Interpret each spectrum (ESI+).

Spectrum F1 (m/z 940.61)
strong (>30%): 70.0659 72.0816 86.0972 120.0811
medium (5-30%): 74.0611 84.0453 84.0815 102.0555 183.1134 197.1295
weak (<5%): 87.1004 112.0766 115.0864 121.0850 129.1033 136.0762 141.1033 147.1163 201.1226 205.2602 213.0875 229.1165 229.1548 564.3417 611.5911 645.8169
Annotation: By mass alone: 102.0555 C4H8NO2+, 86.0972 C5H12N+, 84.0815 C5H10N+, 84.0453 C4H6NO+, 72.0816 C4H10N+, 70.0659 C4H8N+. Possible markers: 86.0972 (leucine or isoleucine immonium), 70.0659 (proline immonium). Retention time: 591 s.

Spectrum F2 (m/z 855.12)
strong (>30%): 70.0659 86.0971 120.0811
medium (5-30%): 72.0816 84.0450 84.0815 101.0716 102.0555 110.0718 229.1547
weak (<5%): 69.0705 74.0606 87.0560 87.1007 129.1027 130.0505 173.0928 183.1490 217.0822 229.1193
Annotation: By mass alone: 110.0718 C5H8N3+, 102.0555 C4H8NO2+, 101.0716 C4H9N2O+, 86.0971 C5H12N+, 84.0815 C5H10N+, 84.0450 C4H6NO+, 72.0816 C4H10N+, 70.0659 C4H8N+. Possible markers: 86.0971 (leucine or isoleucine immonium), 84.0450 (glutamate or glutamine fragment), 70.0659 (proline immonium). Retention time: 591 s.

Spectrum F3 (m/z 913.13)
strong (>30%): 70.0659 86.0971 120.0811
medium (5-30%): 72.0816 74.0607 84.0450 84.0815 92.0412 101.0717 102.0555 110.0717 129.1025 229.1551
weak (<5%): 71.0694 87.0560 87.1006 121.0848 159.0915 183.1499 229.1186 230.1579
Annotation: By mass alone: 129.1025 C6H13N2O+, 110.0717 C5H8N3+, 102.0555 C4H8NO2+, 101.0717 C4H9N2O+, 86.0971 C5H12N+, 84.0815 C5H10N+, 84.0450 C4H6NO+, 74.0607 C3H8NO+, 72.0816 C4H10N+, 70.0659 C4H8N+. Possible markers: 86.0971 (leucine or isoleucine immonium), 84.0450 (glutamate or glutamine fragment), 70.0659 (proline immonium). Retention time: 591 s.

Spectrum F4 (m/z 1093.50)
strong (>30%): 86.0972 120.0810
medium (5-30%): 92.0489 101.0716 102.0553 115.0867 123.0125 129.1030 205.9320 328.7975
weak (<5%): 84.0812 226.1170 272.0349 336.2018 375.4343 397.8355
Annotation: By mass alone: 129.1030 C6H13N2O+, 115.0867 C5H11N2O+, 102.0553 C4H8NO2+, 101.0716 C4H9N2O+, 86.0972 C5H12N+. Possible markers: 86.0972 (leucine or isoleucine immonium). Retention time: 592 s.

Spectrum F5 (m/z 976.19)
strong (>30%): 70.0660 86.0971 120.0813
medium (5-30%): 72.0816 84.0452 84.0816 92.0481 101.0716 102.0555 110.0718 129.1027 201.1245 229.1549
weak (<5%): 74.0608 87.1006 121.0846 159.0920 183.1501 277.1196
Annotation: By mass alone: 129.1027 C6H13N2O+, 102.0555 C4H8NO2+, 101.0716 C4H9N2O+, 86.0971 C5H12N+, 84.0816 C5H10N+, 84.0452 C4H6NO+, 72.0816 C4H10N+, 70.0660 C4H8N+. Possible markers: 86.0971 (leucine or isoleucine immonium), 84.0452 (glutamate or glutamine fragment), 70.0660 (proline immonium). Retention time: 592 s.

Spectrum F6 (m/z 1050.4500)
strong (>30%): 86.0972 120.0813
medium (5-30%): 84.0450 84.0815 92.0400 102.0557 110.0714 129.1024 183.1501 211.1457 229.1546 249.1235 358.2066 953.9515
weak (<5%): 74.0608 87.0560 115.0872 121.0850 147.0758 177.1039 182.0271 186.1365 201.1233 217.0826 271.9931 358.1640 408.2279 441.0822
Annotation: By mass alone: 129.1024 C6H13N2O+, 110.0714 C5H8N3+, 102.0557 C4H8NO2+, 86.0972 C5H12N+, 84.0815 C5H10N+, 84.0450 C4H6NO+. Possible markers: 86.0972 (leucine or isoleucine immonium), 84.0815 (lysine or pipecolate immonium). Retention time: 592 s.

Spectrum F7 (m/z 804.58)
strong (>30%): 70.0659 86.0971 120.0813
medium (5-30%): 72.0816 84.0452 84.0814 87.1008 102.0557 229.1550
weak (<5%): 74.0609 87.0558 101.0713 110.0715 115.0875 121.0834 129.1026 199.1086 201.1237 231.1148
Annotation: By mass alone: 102.0557 C4H8NO2+, 86.0971 C5H12N+, 84.0814 C5H10N+, 84.0452 C4H6NO+, 72.0816 C4H10N+, 70.0659 C4H8N+. Possible markers: 86.0971 (leucine or isoleucine immonium), 84.0452 (glutamate or glutamine fragment), 70.0659 (proline immonium). Retention time: 593 s.

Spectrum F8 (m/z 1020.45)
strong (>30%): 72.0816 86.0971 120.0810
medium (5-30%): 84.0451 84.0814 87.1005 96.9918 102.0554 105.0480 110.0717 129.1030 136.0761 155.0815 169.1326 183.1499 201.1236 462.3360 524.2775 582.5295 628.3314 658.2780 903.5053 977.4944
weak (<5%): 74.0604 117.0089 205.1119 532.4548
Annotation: By mass alone: 136.0761 C8H10NO+, 129.1030 C6H13N2O+, 110.0717 C5H8N3+, 102.0554 C4H8NO2+, 86.0971 C5H12N+, 84.0814 C5H10N+, 84.0451 C4H6NO+, 72.0816 C4H10N+. Possible markers: 86.0971 (leucine or isoleucine immonium), 84.0814 (lysine or pipecolate immonium). Retention time: 593 s.

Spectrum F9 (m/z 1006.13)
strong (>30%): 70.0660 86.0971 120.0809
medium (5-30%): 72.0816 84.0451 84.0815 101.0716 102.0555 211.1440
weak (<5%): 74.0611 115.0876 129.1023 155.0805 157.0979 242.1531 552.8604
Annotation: By mass alone: 102.0555 C4H8NO2+, 101.0716 C4H9N2O+, 86.0971 C5H12N+, 84.0815 C5H10N+, 84.0451 C4H6NO+, 72.0816 C4H10N+, 70.0660 C4H8N+. Possible markers: 86.0971 (leucine or isoleucine immonium), 70.0660 (proline immonium). Retention time: 593 s.

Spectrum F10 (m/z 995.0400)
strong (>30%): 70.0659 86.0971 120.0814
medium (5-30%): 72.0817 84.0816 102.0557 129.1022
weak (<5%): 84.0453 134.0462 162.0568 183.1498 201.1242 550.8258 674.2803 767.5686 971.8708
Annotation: By mass alone: 102.0557 C4H8NO2+, 86.0971 C5H12N+, 84.0816 C5H10N+, 72.0817 C4H10N+, 70.0659 C4H8N+. Possible markers: 86.0971 (leucine or isoleucine immonium), 70.0659 (proline immonium). Retention time: 593 s.

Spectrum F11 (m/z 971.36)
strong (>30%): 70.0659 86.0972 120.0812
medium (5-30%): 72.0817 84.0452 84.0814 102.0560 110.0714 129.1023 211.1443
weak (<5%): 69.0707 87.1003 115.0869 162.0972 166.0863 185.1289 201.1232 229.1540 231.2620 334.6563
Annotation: By mass alone: 110.0714 C5H8N3+, 102.0560 C4H8NO2+, 86.0972 C5H12N+, 84.0814 C5H10N+, 84.0452 C4H6NO+, 72.0817 C4H10N+, 70.0659 C4H8N+. Possible markers: 86.0972 (leucine or isoleucine immonium), 70.0659 (proline immonium). Retention time: 594 s.

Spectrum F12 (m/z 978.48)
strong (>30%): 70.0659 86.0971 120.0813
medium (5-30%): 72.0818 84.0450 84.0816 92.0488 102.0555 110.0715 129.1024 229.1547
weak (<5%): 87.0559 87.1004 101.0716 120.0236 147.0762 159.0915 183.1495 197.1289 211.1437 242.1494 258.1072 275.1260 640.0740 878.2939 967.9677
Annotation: By mass alone: 129.1024 C6H13N2O+, 110.0715 C5H8N3+, 102.0555 C4H8NO2+, 86.0971 C5H12N+, 84.0816 C5H10N+, 84.0450 C4H6NO+, 70.0659 C4H8N+. Possible markers: 86.0971 (leucine or isoleucine immonium), 84.0816 (lysine or pipecolate immonium), 84.0450 (glutamate or glutamine fragment). Retention time: 595 s.

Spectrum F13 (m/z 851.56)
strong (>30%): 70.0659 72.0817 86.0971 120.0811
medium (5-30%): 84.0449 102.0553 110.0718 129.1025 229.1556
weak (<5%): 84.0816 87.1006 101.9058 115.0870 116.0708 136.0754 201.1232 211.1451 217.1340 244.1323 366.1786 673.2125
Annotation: By mass alone: 129.1025 C6H13N2O+, 110.0718 C5H8N3+, 102.0553 C4H8NO2+, 86.0971 C5H12N+, 84.0449 C4H6NO+, 72.0817 C4H10N+, 70.0659 C4H8N+. Possible markers: 86.0971 (leucine or isoleucine immonium), 70.0659 (proline immonium). Retention time: 595 s.

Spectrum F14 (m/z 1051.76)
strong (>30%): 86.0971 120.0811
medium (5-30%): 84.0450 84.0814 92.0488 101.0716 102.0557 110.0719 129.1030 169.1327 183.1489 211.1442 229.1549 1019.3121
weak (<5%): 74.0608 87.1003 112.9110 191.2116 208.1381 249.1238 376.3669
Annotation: By mass alone: 129.1030 C6H13N2O+, 102.0557 C4H8NO2+, 101.0716 C4H9N2O+, 86.0971 C5H12N+, 84.0814 C5H10N+, 84.0450 C4H6NO+. Possible markers: 86.0971 (leucine or isoleucine immonium), 84.0814 (lysine or pipecolate immonium), 84.0450 (glutamate or glutamine fragment). Retention time: 596 s.

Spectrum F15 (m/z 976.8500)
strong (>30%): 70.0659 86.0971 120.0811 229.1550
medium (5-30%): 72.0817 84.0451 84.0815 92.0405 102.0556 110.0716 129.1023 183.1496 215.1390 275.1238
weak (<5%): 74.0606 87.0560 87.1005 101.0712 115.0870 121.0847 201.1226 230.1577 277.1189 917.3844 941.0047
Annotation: By mass alone: 110.0716 C5H8N3+, 102.0556 C4H8NO2+, 86.0971 C5H12N+, 84.0815 C5H10N+, 84.0451 C4H6NO+, 72.0817 C4H10N+, 70.0659 C4H8N+. Possible markers: 110.0716 (histidine immonium), 86.0971 (leucine or isoleucine immonium), 84.0451 (glutamate or glutamine fragment). Retention time: 596 s.

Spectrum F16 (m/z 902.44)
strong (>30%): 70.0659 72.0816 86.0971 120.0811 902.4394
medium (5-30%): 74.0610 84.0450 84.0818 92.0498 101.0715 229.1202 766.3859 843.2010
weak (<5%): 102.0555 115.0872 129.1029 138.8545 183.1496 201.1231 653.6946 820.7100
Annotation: By mass alone: 101.0715 C4H9N2O+, 92.0498 C6H6N+, 86.0971 C5H12N+, 84.0450 C4H6NO+, 72.0816 C4H10N+, 70.0659 C4H8N+. Possible markers: 86.0971 (leucine or isoleucine immonium), 70.0659 (proline immonium). Retention time: 597 s.

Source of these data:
Source: Nostoc punctiforme
Acquired on: Q Exactive
Preparation in this study: Colonies and surrounding agar extracted; analysed by UPLC-MS on a Q Exactive.
Genotype: wild type
Strain: ATCC 29133 (PCC 73102)
Dataset: Nostoc punctiforme ATCC 29133
Repository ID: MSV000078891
